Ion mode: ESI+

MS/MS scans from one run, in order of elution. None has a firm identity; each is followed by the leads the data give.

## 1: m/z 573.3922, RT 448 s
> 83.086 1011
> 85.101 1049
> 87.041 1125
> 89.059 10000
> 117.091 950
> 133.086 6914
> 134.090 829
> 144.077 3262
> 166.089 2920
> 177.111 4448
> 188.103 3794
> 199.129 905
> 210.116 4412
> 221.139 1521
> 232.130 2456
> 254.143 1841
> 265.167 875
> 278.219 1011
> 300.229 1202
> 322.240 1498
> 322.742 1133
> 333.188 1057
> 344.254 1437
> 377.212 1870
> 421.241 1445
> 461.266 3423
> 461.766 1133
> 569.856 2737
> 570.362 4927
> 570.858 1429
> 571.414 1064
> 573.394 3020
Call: By mass alone: 133.086 C6H13O3+, 89.059 C4H9O2+, 85.101 C6H13+.

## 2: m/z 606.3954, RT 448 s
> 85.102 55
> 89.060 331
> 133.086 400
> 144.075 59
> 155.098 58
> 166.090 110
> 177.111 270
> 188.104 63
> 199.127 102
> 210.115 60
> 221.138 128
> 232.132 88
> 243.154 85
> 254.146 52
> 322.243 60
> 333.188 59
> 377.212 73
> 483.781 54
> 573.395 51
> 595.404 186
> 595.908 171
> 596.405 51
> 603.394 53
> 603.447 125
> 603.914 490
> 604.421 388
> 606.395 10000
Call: By mass alone: 133.086 C6H13O3+, 89.060 C4H9O2+, 85.102 C6H13+.

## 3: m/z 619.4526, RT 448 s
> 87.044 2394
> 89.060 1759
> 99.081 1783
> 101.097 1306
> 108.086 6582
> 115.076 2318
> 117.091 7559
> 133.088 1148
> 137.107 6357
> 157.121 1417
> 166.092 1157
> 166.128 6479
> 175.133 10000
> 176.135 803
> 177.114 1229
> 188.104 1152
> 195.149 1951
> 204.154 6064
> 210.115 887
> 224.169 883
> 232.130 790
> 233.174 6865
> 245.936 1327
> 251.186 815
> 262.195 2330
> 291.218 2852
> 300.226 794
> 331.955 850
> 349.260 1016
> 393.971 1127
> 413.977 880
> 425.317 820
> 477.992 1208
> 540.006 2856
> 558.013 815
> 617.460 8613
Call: By mass alone: 137.107 C8H13N2+, 117.091 C6H13O2+, 87.044 C4H7O2+.

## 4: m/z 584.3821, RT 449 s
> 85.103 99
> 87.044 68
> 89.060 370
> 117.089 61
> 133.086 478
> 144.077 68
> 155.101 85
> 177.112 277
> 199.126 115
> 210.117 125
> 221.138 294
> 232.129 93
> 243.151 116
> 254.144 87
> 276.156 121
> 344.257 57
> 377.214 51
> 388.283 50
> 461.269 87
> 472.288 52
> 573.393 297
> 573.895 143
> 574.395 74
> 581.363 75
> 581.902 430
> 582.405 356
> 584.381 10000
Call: By mass alone: 133.086 C6H13O3+, 89.060 C4H9O2+, 87.044 C4H7O2+.

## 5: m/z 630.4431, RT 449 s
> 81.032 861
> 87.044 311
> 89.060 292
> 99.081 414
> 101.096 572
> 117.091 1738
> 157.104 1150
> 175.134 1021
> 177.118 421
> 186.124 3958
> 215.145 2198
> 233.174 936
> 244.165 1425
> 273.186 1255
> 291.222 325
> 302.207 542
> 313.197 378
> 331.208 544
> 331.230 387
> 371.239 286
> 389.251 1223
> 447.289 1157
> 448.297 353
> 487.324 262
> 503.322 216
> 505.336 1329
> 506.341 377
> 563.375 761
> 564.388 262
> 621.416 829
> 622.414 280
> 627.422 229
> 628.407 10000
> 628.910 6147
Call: By mass alone: 117.091 C6H13O2+, 101.096 C6H13O+.

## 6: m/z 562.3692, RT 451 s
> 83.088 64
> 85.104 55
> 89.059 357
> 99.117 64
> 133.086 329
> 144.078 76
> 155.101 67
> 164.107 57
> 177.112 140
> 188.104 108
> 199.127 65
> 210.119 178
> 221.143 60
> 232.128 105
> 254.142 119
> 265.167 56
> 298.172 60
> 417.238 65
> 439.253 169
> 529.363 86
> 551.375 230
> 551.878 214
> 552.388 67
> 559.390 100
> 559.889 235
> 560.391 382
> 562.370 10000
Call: By mass alone: 133.086 C6H13O3+, 99.117 C7H15+, 89.059 C4H9O2+.

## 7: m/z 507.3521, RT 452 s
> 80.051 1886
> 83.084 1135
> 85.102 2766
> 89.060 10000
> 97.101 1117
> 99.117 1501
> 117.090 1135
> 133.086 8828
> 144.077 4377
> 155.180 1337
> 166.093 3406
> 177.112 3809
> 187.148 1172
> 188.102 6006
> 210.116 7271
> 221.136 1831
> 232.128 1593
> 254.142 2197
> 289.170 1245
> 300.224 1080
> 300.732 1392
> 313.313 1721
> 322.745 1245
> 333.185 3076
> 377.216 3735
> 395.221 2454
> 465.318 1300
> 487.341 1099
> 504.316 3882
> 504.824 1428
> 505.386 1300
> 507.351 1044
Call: By mass alone: 133.086 C6H13O3+, 99.117 C7H15+, 89.060 C4H9O2+.

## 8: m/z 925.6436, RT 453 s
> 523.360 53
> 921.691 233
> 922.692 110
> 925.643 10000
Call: Best ion formula, uncertain: C46H94NaO16+. Another ion of the same compound would help confirm this.

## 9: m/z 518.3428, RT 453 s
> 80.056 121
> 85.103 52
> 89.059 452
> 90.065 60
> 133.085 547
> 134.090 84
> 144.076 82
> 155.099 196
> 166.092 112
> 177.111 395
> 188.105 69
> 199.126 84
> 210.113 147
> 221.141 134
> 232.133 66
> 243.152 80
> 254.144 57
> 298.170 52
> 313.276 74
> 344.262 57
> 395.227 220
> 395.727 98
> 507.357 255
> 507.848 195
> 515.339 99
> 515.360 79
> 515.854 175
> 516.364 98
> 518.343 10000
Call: By mass alone: 144.076 C5H10N3O2+, 89.059 C4H9O2+.

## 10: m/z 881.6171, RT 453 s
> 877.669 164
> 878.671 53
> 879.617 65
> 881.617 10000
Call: Best ion formula, uncertain: C44H90NaO15+. Another ion of the same compound would help confirm this.

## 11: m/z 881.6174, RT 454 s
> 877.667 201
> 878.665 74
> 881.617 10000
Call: Composition C44H90NaO15+; not identified further. Another ion of the same compound would help confirm this.

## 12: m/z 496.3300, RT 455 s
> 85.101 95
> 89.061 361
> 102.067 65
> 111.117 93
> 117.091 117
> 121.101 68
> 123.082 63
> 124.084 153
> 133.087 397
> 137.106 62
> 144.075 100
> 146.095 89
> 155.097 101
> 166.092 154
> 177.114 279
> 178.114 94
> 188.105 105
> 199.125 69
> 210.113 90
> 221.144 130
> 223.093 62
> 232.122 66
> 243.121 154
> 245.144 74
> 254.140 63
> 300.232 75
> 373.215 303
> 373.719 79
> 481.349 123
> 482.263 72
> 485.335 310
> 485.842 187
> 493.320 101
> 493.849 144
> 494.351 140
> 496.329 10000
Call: By mass alone: 146.095 C10H12N+, 111.117 C8H15+, 85.101 C6H13+.

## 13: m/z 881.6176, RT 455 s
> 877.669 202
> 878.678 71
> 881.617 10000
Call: Best ion formula, uncertain: C44H90NaO15+. Another ion of the same compound would help confirm this.

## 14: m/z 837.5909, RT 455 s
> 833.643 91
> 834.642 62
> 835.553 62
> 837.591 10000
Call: Best ion formula, uncertain: C42H86NaO14+. Another ion of the same compound would help confirm this.

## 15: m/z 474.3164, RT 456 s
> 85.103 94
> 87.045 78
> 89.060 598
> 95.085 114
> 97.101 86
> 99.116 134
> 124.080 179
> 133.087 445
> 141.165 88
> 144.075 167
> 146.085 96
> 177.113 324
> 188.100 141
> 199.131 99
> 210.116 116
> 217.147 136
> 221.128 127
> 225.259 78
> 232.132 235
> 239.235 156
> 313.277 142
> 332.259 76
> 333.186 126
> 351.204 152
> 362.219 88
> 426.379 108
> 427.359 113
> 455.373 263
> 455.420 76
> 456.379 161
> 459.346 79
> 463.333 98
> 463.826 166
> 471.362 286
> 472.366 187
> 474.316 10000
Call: By mass alone: 99.116 C7H15+, 95.085 C7H11+, 89.060 C4H9O2+.

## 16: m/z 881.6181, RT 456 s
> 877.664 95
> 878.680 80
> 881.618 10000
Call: Best ion formula, uncertain: C44H90NaO15+. Another ion of the same compound would help confirm this.
